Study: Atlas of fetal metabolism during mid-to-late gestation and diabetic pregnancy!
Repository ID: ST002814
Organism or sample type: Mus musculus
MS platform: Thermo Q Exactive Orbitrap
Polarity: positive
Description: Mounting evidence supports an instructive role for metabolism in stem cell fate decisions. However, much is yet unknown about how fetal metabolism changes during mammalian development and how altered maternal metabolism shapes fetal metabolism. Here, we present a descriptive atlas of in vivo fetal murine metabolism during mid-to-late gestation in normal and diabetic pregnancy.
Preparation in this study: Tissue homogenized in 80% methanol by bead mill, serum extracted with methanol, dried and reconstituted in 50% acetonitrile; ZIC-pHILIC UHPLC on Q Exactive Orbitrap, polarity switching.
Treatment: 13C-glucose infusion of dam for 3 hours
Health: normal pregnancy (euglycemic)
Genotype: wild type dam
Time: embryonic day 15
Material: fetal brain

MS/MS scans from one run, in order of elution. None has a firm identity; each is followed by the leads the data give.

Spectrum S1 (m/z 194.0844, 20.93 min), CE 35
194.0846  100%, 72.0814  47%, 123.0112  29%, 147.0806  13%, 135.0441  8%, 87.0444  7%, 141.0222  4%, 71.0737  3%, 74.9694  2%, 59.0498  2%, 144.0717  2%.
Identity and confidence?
Tentative composition C7H16NO3S+. Confidence 0.77.
Assigned peaks: 194.0846: C7H16NO3S+ precursor | 123.0112: C3H7O3S+ loss of C4H9N | 87.0444: C4H7O2+ | 72.0814: C4H10N+ | 59.0498: C3H7O+

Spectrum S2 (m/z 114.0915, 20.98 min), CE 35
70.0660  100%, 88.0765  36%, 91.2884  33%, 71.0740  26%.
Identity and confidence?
C6H12NO+; most likely C6H11NO as [M+H]+. No structure assigned. Confidence 0.75. The spectrum may be mixed.
Candidates for C6H13NO2 [M+H-H2O]+, with the chance of each: 4-(2-Hydroxyethyl)morpholine, OCCN1CCOCC1, p=0.10 | something else, p=0.90
Assigned peaks: 88.0765: C4H10NO+ loss of C2H2 | 70.0660: C4H8N+ loss of C2H4O

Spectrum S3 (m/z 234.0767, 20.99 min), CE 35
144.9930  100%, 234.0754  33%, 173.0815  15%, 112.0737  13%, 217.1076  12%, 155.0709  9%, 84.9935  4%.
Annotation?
Tentatively C[N+](C)(CCO)CCCS(=O)(=O)[O-] (C7H17NO4S, [M+Na]+). Confidence 0.59.
Candidates for C7H17NO4S [M+Na]+, with the chance of each: C[N+](C)(CCO)CCCS(=O)(=O)[O-], p=0.59 | something else, p=0.41
Assigned peaks: 234.0754: C7H17NNaO4S+ precursor | 144.9930: C3H6NaO3S+ loss of C4H11NO | 112.0737: C4H11NNaO+

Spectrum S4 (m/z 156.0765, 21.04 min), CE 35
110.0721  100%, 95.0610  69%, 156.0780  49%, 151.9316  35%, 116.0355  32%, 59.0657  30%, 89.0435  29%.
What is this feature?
Tentatively histidine, NC(Cc1c[nH]cn1)C(=O)O or a related isomer (C6H9N3O2, [M+H]+). Confidence 0.66. The spectrum may be mixed.
Candidates for C6H9N3O2 [M+H]+, with the chance of each: histidine, NC(Cc1c[nH]cn1)C(=O)O, p=0.48 | 3-Imidazolyl-alanine, NC(Cc1ncc[nH]1)C(=O)O, p=0.10 | Cc1ncc(N)n1CC(=O)O (in silico), p=0.03 | something else, p=0.39
Assigned peaks: 156.0780: C6H10N3O2+ precursor | 110.0721: C5H8N3+ loss of CH2O2 | 95.0610: C5H7N2+ loss of CH3NO2

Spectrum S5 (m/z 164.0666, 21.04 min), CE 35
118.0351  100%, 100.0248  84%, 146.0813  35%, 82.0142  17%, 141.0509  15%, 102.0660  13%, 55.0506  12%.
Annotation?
Likely magnesium adduct ion: MgC6H10N3O+. Confidence 0.65.

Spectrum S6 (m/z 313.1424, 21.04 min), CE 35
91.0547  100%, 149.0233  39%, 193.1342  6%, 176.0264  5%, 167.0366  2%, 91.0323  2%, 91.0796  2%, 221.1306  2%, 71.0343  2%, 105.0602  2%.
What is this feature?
Likely Benzyl butyl phthalate, CCCCOC(=O)c1ccccc1C(=O)OCc1ccccc1 or a close isomer (C19H20O4, [M+H]+). Confidence 0.86.
Candidates for C19H20O4 [M+H]+, with the chance of each: Benzyl butyl phthalate, CCCCOC(=O)c1ccccc1C(=O)OCc1ccccc1, p=0.86 | something else, p=0.14
Assigned peaks: 149.0233: C8H5O3+ | 91.0547: C7H7+

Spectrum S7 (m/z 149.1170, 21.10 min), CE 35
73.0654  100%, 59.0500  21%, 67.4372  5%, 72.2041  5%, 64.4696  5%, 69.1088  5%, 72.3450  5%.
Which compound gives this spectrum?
C7H17O3+; most likely C7H16O3 as [M+H]+. No structure assigned. Confidence 0.98.
Candidates for C7H16O3 [M+H]+, with the chance of each: 1-(1-methoxypropan-2-yloxy)propan-2-ol, COCC(C)OCC(C)O, p=0.21 | 2-(2-methoxypropoxy)propan-1-ol, COC(C)COC(C)CO, p=0.03 | something else, p=0.76
Assigned peaks: 73.0654: C4H9O+ loss of C3H8O2 | 59.0500: C3H7O+ loss of C4H10O2

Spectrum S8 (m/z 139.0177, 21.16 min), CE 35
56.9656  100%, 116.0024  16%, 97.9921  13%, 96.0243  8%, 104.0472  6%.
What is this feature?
Likely calcium adduct ion: CaC4H7N2O+. A better scan would help confirm this. Confidence 0.90.

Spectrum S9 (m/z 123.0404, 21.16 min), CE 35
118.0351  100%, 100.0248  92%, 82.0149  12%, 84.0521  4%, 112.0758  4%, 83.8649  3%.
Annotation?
Likely magnesium adduct ion: MgC4H7N2O+. Confidence 0.89.

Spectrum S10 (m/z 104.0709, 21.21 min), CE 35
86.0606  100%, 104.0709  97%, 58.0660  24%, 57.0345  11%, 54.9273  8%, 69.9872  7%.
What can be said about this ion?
Tentatively 3-aminoisobutanoic acid, CC(CN)C(=O)O (C4H9NO2, [M+H]+). Confidence 0.62.
Candidates for C4H9NO2 [M+H]+, with the chance of each: 3-aminoisobutanoic acid, CC(CN)C(=O)O, p=0.62 | something else, p=0.38
Assigned peaks: 104.0709: C4H10NO2+ precursor | 86.0606: C4H8NO+ loss of H2O | 58.0660: C3H8N+ loss of CH2O2 | 57.0345: C3H5O+ loss of CH5NO

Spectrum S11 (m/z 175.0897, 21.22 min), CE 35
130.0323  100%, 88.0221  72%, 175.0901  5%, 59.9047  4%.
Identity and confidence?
Tentatively N,N-dimethylmorpholine-4-carbothioamide, CN(C)C(=S)N1CCOCC1 (C7H14N2OS, [M+H]+). A better scan would help confirm this. Confidence 0.55.
Candidates for C7H14N2OS [M+H]+, with the chance of each: N,N-dimethylmorpholine-4-carbothioamide, CN(C)C(=S)N1CCOCC1, p=0.55 | something else, p=0.45
Assigned peaks: 175.0901: C7H15N2OS+ precursor | 130.0323: C5H8NOS+ loss of C2H7N | 88.0221: C3H6NS+ loss of C4H9NO

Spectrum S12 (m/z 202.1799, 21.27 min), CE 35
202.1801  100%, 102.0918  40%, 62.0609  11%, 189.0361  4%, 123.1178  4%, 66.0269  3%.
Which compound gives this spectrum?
Tentatively 4-Hydroxy-1-(2-hydroxyethyl)-2,2,6,6-tetramethylpiperidine, CC1(C)CC(O)CC(C)(C)N1CCO (C11H23NO2, [M+H]+). Confidence 0.66.
Candidates for C11H23NO2 [M+H]+, with the chance of each: 4-Hydroxy-1-(2-hydroxyethyl)-2,2,6,6-tetramethylpiperidine, CC1(C)CC(O)CC(C)(C)N1CCO, p=0.66 | something else, p=0.34
Assigned peaks: 202.1801: C11H24NO2+ precursor | 123.1178: C9H15+ loss of C2H9NO2 | 102.0918: C5H12NO+ | 62.0609: C2H8NO+

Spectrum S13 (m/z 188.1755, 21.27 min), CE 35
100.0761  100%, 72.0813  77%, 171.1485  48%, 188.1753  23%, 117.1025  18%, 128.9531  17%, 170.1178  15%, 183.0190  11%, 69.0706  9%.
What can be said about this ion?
Tentatively N1-Acetylspermidine, CC(=O)NCCCNCCCCN (C9H21N3O, [M+H]+). Confidence 0.59.
Candidates for C9H21N3O [M+H]+, with the chance of each: N1-Acetylspermidine, CC(=O)NCCCNCCCCN, p=0.59 | something else, p=0.41
Assigned peaks: 188.1753: C9H22N3O+ precursor | 171.1485: C9H19N2O+ loss of NH3 | 117.1025: C5H13N2O+ loss of C4H9N | 100.0761: C5H10NO+ loss of C4H12N2 | 72.0813: C4H10N+ | 69.0706: C5H9+

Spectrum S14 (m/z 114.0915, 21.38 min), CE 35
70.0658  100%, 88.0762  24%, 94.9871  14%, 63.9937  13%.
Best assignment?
C6H12NO+; most likely C6H11NO as [M+H]+. No structure assigned. Confidence 0.84. The spectrum may be mixed.
Candidates for C6H13NO2 [M+H-H2O]+, with the chance of each: 4-(2-Hydroxyethyl)morpholine, OCCN1CCOCC1, p=0.16 | something else, p=0.84
Assigned peaks: 88.0762: C4H10NO+ loss of C2H2 | 70.0658: C4H8N+ loss of C2H4O

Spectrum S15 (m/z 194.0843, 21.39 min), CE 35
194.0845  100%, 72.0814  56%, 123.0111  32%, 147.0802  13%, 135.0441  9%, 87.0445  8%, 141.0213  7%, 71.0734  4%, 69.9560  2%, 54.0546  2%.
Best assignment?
Tentative composition C7H16NO3S+. Confidence 0.77.
Assigned peaks: 194.0845: C7H16NO3S+ precursor | 123.0111: C3H7O3S+ loss of C4H9N | 87.0445: C4H7O2+ | 72.0814: C4H10N+

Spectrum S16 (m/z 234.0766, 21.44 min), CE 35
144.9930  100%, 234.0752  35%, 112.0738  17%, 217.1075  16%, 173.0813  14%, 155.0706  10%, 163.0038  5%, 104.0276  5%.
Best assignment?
Tentatively C[N+](C)(CCO)CCCS(=O)(=O)[O-] (C7H17NO4S, [M+Na]+). Confidence 0.59.
Candidates for C7H17NO4S [M+Na]+, with the chance of each: C[N+](C)(CCO)CCCS(=O)(=O)[O-], p=0.59 | something else, p=0.41
Assigned peaks: 234.0752: C7H17NNaO4S+ precursor | 163.0038: C3H8NaO4S+ loss of C4H9N | 144.9930: C3H6NaO3S+ loss of C4H11NO | 112.0738: C4H11NNaO+

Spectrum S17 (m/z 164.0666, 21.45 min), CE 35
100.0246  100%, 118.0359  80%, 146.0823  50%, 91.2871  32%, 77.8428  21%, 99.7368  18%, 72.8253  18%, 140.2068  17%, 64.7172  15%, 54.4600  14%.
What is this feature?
Likely magnesium adduct ion: MgC6H10N3O+. Confidence 0.65.

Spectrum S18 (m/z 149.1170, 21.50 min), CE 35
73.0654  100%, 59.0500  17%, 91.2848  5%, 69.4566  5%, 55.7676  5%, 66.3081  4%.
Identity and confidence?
C7H17O3+; most likely C7H16O3 as [M+H]+. No structure assigned. Likely class: Organooxygen compounds. Confidence 0.98.
Candidates for C7H16O3 [M+H]+, with the chance of each: 1-(1-methoxypropan-2-yloxy)propan-2-ol, COCC(C)OCC(C)O, p=0.21 | 2-(2-methoxypropoxy)propan-1-ol, COC(C)COC(C)CO, p=0.03 | something else, p=0.76
Assigned peaks: 73.0654: C4H9O+ loss of C3H8O2 | 59.0500: C3H7O+ loss of C4H10O2

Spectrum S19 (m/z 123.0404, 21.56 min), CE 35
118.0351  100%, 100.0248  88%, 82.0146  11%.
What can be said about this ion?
Likely magnesium adduct ion: MgC4H7N2O+. Confidence 0.90.
